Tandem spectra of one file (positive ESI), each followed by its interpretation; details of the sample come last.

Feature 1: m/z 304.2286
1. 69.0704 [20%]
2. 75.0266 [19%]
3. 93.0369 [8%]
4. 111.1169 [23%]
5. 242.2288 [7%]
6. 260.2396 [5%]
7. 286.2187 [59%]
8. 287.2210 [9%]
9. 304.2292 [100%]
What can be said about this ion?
Losses from the precursor: H2O to 286.2187. Candidate ion formulas, none certain: C16H34NO2S+, score 0.75. Top candidate: [M+H]+ of C16H33NO2S. Under C16H34NO2S+: fragments: 286.2187 C16H32NOS+, 260.2396 C15H34NS+, 111.1169 C8H15+, 93.0369 C3H9OS+, 75.0266 C3H7S+, 69.0704 C5H9+. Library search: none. It comes off at 9.0 min.

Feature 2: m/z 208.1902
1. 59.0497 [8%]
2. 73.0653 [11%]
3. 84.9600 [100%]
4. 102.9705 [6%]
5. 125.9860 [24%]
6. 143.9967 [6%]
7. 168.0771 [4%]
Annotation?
Ion formula probably C10H26NO3+. This scan alone may not settle the call. Some main peaks are unassigned, so the spectrum may be mixed. It comes off at 9.0 min.

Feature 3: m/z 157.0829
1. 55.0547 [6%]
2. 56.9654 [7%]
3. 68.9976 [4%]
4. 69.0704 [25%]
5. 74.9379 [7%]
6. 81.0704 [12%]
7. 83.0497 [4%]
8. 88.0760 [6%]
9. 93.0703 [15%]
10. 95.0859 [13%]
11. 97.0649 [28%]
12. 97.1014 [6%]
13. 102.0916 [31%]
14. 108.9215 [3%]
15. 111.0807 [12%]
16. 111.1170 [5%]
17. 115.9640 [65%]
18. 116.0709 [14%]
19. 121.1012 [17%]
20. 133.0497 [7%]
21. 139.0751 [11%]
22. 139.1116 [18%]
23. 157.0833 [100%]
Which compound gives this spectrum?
Ion formula C6H14NaO3+; adduct and structure open. Another ion of the same compound would help confirm this. It comes off at 9.0 min.

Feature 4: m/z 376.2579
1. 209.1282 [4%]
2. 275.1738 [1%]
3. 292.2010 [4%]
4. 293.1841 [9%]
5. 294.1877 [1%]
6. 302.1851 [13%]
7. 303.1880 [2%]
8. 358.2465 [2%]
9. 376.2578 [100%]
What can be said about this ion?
[M+H]+ of C21H33N3O3, probably CC(C)(C)C(=O)Nc1cc(NC(=O)C(C)(C)C)cc(NC(=O)C(C)(C)C)c1. It comes off at 9.0 min.
Ranked candidates for C21H33N3O3 [M+H]+: CC(C)(C)C(=O)Nc1cc(NC(=O)C(C)(C)C)cc(NC(=O)C(C)(C)C)c1 0.76; other 0.24
Annotated peaks: 209.1282 = C11H17N2O2+; 275.1738 = C16H23N2O2+ (piece *c1cc(NC(=O)C(C)(C)C)cc(NC(=O)C(C)(C)C)c1); 292.2010 = C16H26N3O2+ (piece *Nc1cc(NC(=O)C(C)(C)C)cc(NC(=O)C(C)(C)C)c1); 293.1841 = C16H25N2O3+ (C5H9N lost); 302.1851 = C17H24N3O2+ (C4H10O lost); 358.2465 = C21H32N3O2+ (H2O lost); 376.2578 = precursor

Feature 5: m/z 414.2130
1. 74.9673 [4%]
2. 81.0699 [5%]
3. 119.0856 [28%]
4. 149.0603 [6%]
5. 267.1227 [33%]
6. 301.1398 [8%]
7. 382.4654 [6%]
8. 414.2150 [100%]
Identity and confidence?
Low-mass fragments fit 119.0856 C9H11+, 81.0699 C6H9+. Formula: undetermined. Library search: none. It comes off at 9.0 min.

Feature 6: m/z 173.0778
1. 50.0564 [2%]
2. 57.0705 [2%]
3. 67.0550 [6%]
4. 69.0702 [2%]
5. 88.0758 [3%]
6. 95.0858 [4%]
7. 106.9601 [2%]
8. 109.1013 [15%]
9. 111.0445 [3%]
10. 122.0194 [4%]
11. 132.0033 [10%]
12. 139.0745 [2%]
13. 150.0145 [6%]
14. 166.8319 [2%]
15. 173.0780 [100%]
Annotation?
Ion formula probably C6H14NaO4+. This scan alone may not settle the call. It comes off at 9.0 min.

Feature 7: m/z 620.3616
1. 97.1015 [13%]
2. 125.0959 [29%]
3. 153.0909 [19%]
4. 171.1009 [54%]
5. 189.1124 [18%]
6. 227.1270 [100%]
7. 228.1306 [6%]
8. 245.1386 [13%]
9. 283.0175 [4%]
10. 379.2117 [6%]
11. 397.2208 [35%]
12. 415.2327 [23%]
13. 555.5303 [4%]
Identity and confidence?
Ion formula probably C30H54NO12+. It comes off at 9.0 min.
Annotated peaks: 97.1015 = C7H13+; 125.0959 = C8H13O+; 153.0909 = C9H13O2+; 171.1009 = C9H15O3+; 189.1124 = C9H17O4+; 227.1270 = C12H19O4+; 245.1386 = C12H21O5+; 397.2208 = C21H33O7+; 415.2327 = C21H35O8+

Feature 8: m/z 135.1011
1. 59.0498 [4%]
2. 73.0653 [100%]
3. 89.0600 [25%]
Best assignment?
[M+H]+ of C6H14O3, probably 2-(2-Ethoxyethoxy)ethanol, CCOCCOCCO. Class: Organooxygen compounds. It comes off at 9.0 min.
Ranked candidates for C6H14O3 [M+H]+: 2-(2-Ethoxyethoxy)ethanol, CCOCCOCCO 0.80; other 0.20
Annotated peaks: 59.0498 = C3H7O+ (C3H8O2 lost); 73.0653 = C4H9O+ (piece *CCOCC); 89.0600 = C4H9O2+ (C2H6O lost)

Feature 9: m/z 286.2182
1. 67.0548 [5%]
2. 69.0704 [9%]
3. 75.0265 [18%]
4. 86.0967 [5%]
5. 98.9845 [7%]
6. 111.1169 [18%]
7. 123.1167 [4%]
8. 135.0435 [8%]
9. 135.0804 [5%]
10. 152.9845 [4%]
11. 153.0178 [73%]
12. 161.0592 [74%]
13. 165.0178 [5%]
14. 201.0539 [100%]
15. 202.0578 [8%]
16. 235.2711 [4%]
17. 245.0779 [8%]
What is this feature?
Low-mass fragments fit 111.1169 C8H15+, 69.0704 C5H9+. Formula: undetermined. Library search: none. It comes off at 9.1 min.

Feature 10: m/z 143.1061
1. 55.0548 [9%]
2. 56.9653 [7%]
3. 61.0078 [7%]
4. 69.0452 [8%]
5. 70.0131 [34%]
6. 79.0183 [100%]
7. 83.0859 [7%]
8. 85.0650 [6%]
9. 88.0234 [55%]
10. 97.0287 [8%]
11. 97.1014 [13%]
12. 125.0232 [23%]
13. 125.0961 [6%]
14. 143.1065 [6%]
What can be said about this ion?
Likely formula C8H14O2 ([M+H]+, ion C8H15O2+). Some main peaks are unassigned, so the spectrum may be mixed. It comes off at 9.1 min.

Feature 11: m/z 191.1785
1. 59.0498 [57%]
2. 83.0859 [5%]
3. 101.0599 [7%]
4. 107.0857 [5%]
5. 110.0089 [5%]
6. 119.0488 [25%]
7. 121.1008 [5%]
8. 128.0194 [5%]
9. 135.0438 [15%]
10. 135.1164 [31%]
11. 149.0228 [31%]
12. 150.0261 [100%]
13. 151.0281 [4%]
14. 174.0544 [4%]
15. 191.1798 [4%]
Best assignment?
Ion formula probably C14H23+. This scan alone may not settle the call. Some main peaks are unassigned, so the spectrum may be mixed. It comes off at 9.1 min.

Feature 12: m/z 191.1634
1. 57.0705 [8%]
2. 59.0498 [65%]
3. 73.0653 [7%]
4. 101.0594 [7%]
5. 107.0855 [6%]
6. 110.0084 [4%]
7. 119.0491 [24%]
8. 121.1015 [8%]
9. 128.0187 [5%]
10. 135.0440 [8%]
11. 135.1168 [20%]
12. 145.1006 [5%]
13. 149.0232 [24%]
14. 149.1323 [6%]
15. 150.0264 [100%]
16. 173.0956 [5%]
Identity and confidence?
Ion formula probably C10H23O3+. Some main peaks are unassigned, so the spectrum may be mixed. It comes off at 9.1 min.

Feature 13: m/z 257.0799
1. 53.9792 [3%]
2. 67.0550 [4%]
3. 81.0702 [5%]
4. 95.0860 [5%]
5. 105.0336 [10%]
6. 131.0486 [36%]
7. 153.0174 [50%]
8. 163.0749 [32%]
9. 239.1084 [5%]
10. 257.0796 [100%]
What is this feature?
[M+H]+ of C15H12O4, probably Pinocembrin, O=C1CC(c2ccccc2)Oc2cc(O)cc(O)c21. It comes off at 9.1 min.
Ranked candidates for C15H12O4 [M+H]+: Pinocembrin, O=C1CC(c2ccccc2)Oc2cc(O)cc(O)c21 0.80; Pinocembrin chalcone, O=C(C=Cc1ccccc1)c1c(O)cc(O)cc1O 0.06; other 0.14
Annotated peaks: 67.0550 = C5H7+; 105.0336 = C7H5O+ benzoyl; 131.0486 = C9H7O+; 153.0174 = C7H5O4+; 257.0796 = precursor

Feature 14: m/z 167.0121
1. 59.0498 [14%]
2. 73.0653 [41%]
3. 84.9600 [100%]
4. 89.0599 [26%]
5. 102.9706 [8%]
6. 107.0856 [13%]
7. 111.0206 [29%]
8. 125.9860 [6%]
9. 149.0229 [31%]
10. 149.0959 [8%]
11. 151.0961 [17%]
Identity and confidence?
Low-mass fragments fit 59.0498 C3H7O+. Formula: undetermined. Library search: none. It comes off at 9.1 min.

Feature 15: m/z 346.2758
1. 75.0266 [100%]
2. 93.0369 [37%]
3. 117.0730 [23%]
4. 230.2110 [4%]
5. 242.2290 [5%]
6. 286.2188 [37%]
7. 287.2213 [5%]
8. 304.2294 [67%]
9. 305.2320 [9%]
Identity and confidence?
Losses from the precursor: C3H6 to 304.2294. Candidate ion formulas, none certain: C19H40NO2S+, score 0.26. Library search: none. It comes off at 9.2 min.

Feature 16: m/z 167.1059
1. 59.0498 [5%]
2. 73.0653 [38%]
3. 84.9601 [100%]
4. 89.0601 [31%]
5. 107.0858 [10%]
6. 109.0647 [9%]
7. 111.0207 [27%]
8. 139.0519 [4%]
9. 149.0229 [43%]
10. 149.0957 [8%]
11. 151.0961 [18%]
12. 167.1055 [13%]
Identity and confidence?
Likely formula C10H14O2 ([M+H]+, ion C10H15O2+). Some main peaks are unassigned, so the spectrum may be mixed. It comes off at 9.2 min.

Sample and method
Organisms in the study include: Bacteria, Fungi
MS platform: Q Exactive Plus
Preparation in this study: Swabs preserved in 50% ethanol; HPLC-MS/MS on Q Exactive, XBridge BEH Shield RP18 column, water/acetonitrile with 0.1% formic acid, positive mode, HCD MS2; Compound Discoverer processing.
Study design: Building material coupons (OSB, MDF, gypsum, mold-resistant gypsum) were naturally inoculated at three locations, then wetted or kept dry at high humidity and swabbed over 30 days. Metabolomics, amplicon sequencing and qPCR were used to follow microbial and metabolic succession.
Material: building material coupon swab
Setting: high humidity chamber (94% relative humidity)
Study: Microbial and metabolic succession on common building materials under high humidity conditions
Tags: metabolomics, built environment
